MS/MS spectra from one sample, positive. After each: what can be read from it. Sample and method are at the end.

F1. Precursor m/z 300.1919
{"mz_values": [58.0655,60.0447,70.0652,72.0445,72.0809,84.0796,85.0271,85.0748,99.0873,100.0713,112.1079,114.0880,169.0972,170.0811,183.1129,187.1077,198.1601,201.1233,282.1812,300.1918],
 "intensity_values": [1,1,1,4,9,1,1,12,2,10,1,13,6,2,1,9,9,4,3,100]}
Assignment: Mass differences fit H2O to 282.1812. Fragments: 201.1233 C9H17N2O3+, 198.1601 C10H20N3O+, 187.1077 C8H15N2O3+, 169.0972 C8H13N2O2+, 85.0748 C4H9N2+, 72.0809 C4H10N+. Ion formula probably C14H26N3O4+. Retention 6.6 min.

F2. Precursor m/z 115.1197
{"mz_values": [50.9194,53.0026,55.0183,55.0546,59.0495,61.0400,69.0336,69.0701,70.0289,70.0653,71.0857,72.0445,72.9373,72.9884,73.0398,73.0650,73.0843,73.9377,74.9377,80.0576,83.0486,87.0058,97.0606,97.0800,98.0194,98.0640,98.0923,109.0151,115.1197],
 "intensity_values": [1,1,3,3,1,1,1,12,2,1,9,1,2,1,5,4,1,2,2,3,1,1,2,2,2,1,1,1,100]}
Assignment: No confident formula. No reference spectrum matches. Retention 6.9 min.

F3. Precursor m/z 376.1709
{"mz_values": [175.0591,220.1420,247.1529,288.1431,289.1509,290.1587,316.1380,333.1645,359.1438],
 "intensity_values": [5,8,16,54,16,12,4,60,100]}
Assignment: Mass differences fit NH3 to 359.1438, HNCO to 333.1645. Ranked ion formulas (unconfirmed): C15H26N3O8+ 0.80. Under C15H26N3O8+: fragments: 359.1438 C15H23N2O8+, 333.1645 C14H25N2O7+, 288.1431 C13H22NO6+. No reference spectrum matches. Retention 7.2 min.

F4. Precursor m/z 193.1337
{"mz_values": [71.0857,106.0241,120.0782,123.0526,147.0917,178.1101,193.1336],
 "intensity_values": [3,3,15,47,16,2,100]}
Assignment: Mass differences fit C2H6O to 147.0917. Ion formula probably C11H17N2O+. Retention 7.0 min.

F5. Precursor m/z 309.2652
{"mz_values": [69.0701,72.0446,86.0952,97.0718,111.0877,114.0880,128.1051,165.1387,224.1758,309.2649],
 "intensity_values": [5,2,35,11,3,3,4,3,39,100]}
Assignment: Small ions: 72.0446 C3H6NO+, 69.0701 C5H9+. No confident formula. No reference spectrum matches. Retention 7.0 min.

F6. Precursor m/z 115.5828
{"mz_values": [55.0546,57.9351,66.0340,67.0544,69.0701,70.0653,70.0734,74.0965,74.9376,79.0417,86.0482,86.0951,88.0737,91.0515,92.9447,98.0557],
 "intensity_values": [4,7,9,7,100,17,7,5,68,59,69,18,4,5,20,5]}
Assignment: No confident formula. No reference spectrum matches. Retention 6.8 min.

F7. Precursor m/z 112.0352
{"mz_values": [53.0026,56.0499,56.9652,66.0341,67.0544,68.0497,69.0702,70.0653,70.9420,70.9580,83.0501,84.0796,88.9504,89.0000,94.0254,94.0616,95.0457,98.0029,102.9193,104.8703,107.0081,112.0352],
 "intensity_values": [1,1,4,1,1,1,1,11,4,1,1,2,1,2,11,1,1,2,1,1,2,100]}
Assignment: Mass differences fit H2O to 94.0254. Small ions: 67.0544 C5H7+. No confident formula. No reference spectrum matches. Retention 7.0 min.

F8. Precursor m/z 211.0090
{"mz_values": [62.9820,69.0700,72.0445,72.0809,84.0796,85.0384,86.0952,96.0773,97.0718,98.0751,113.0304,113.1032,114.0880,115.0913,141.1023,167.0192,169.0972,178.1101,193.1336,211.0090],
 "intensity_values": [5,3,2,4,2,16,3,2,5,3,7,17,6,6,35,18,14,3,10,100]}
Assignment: Mass differences fit CO2 to 167.0192. No confident formula. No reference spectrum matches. Retention 7.0 min.

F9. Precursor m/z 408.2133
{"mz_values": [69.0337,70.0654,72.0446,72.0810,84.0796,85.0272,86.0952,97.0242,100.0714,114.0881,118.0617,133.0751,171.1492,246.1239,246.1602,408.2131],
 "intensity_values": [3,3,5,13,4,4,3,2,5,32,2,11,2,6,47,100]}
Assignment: Mass differences fit C6H10O5 to 246.1602. Small ions: 133.0751 C8H9N2+, 72.0810 C4H10N+, 72.0446 C3H6NO+, 70.0654 C4H8N+, 69.0337 C4H5O+. No confident formula. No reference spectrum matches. Retention 7.0 min.

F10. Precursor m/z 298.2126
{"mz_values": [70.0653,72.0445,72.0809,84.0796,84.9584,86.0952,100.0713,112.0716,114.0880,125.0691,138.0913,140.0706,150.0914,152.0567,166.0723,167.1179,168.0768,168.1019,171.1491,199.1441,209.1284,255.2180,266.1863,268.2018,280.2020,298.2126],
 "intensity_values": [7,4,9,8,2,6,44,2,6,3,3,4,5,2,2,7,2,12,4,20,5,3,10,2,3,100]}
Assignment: Mass differences fit CH4O to 266.1863. Ion formula probably C15H28N3O3+. Retention 6.8 min.

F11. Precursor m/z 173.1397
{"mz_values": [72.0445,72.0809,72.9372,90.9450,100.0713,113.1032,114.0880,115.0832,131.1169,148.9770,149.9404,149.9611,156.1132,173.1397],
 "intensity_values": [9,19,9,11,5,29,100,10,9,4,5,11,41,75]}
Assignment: Mass differences fit NH3 to 156.1132. Ion formula probably C7H17N4O+. This spectrum alone may not be enough to confirm it. Much of the strong signal is not assigned to this ion. Retention 6.7 min.

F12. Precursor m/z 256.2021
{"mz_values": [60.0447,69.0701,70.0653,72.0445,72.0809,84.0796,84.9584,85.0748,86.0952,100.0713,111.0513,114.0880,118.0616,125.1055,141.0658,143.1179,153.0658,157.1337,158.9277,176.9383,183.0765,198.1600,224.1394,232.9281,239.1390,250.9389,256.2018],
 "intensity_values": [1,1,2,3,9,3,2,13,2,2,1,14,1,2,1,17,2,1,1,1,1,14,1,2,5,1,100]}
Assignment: Small ions: 141.0658 C6H9N2O2+, 72.0809 C4H10N+, 72.0445 C3H6NO+, 70.0653 C4H8N+, 69.0701 C5H9+. No confident formula. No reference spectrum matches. Retention 7.2 min.

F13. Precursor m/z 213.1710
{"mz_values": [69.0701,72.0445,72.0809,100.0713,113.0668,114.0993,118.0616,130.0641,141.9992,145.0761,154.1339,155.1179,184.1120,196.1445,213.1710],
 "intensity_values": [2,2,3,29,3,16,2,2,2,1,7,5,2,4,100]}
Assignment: Mass differences fit NH3 to 196.1445. Small ions: 72.0809 C4H10N+, 72.0445 C3H6NO+. No confident formula. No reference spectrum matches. Retention 6.7 min.

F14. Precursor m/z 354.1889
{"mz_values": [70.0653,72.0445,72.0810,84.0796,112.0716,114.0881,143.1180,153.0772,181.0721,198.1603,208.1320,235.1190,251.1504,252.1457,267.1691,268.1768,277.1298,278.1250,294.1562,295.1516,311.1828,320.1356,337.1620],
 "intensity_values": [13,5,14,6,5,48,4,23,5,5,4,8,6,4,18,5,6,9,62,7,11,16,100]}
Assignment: Mass differences fit NH3 to 337.1620, HNCO to 311.1828. Small ions: 72.0810 C4H10N+, 72.0445 C3H6NO+, 70.0653 C4H8N+. No confident formula. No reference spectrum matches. Retention 7.2 min.

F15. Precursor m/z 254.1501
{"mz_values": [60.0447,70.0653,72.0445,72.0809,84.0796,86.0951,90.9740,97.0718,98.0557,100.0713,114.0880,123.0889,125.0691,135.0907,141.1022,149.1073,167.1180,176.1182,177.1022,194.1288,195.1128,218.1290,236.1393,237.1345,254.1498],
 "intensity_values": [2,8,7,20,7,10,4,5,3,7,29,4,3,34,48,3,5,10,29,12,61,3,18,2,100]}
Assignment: Mass differences fit H2O to 236.1393, C2H4O2 to 194.1288. Likely formula C12H19N3O3 ([M+H]+, ion C12H20N3O3+). Retention 6.9 min.

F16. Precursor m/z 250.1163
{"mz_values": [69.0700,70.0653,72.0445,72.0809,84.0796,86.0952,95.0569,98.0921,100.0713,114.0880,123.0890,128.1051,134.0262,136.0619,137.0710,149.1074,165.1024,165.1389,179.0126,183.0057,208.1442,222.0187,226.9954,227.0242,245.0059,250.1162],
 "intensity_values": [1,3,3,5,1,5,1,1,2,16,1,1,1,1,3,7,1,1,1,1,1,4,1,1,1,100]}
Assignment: Likely formula C10H17N3O3 ([M+Na]+, ion C10H17N3NaO3+). Class: Carboxylic acids and derivatives. Another ion of the same compound would help confirm this. Retention 7.0 min.

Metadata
Species: Caenorhabditis elegans
MS platform: Q Exactive HF
Method: positive ion mode
Genotype: cest-33 mutant
Material: spent medium (exo-metabolome)
Data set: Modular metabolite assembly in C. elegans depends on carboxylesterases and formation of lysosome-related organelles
Keywords: metabolomics, C. elegans, carboxylesterase, biosynthesis, Lysosome related organelles, Gut granules
